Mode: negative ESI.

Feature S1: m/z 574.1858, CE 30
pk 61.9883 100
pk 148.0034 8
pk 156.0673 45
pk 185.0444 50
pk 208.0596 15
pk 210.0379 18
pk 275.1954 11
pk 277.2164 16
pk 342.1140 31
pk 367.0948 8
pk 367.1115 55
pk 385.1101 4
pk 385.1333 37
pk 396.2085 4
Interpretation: Formula candidates: C28H33NO10P- 0.13. The spectrum may be mixed. Retention time: 1.4 min.

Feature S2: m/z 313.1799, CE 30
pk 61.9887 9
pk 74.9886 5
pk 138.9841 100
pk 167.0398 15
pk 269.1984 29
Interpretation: The ion is C20H25O3-. This ion alone may not settle the call. Much of the strong signal is not assigned to this ion. Retention time: 1.4 min.

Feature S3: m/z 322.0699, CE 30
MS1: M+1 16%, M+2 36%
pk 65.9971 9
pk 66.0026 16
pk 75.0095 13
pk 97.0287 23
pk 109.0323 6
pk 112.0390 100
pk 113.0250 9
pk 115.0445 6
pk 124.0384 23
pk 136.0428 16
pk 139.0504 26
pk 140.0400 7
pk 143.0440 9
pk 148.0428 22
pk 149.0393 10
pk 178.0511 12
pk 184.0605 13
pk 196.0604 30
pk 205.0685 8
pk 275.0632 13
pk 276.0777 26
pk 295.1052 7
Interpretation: By mass alone: 113.0250 C5H5O3-, 75.0095 C2H3O3-. Formula candidates: C10H16N3O7S- 0.14. Retention time: 1.4 min.

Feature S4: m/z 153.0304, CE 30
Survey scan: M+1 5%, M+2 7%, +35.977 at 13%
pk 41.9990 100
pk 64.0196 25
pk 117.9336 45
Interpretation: Ion formula probably C6H5N2O3-. Confidence 0.51. Retention time: 1.3 min.
Assigned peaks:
  41.9990 CNO- (loss of C5H5NO2)
  64.0196 C4H2N- (loss of C2H3NO3)

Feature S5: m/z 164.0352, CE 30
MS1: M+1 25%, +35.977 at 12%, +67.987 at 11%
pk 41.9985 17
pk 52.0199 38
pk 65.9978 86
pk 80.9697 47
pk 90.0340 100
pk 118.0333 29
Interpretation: Precursor loses C2H2O3 to 90.0340. By mass alone: 52.0199 C3H2N-. Retention time: 1.4 min.

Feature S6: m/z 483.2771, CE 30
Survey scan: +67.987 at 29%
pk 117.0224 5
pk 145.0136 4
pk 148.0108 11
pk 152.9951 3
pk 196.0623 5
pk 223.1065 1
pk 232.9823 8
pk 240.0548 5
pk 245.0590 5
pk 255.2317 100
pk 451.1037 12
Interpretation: Tentatively the lipid LPG 16:0 (C22H45O9P, [M-H]-). A better scan would help confirm this. Confidence 0.69. Retention time: 1.5 min.
Assigned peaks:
  255.2317 C16H31O2-

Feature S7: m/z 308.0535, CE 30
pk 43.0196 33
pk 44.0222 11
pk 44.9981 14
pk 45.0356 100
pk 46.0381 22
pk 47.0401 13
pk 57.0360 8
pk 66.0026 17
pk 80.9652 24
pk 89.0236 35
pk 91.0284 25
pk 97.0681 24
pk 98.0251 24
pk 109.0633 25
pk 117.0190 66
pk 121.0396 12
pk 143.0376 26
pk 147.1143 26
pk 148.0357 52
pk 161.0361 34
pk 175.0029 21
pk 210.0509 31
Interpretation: By mass alone: 98.0251 C4H4NO2-, 89.0236 C3H5O3-, 57.0360 C3H5O-, 45.0356 C2H5O-, 43.0196 C2H3O-. Often a marker: 89.0236 (lactate); isomers are possible. Formula candidates: C9H14N3O7S- 0.09. The spectrum may be mixed. Retention time: 1.5 min.

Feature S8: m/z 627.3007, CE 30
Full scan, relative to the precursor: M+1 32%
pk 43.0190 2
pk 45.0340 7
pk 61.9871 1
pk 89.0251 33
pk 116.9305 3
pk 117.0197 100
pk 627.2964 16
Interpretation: Formula candidates: C31H47O13- 0.69. If right, neutral C31H48O13, [M-H]-. Assuming C31H47O13-: peaks explained: 117.0197 C4H5O4-, 89.0251 C3H5O3-, 45.0340 C2H5O-. Retention time: 1.5 min.

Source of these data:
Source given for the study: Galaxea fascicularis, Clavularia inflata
Instrument: ABI Sciex 6600 TripleTOF
Study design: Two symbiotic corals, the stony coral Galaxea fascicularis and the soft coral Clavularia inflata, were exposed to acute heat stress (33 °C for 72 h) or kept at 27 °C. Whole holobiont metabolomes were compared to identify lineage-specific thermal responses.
Sample: time: 72 h; treatment: control (27 °C); method: HILIC, negative mode; material: whole coral holobiont
Dataset: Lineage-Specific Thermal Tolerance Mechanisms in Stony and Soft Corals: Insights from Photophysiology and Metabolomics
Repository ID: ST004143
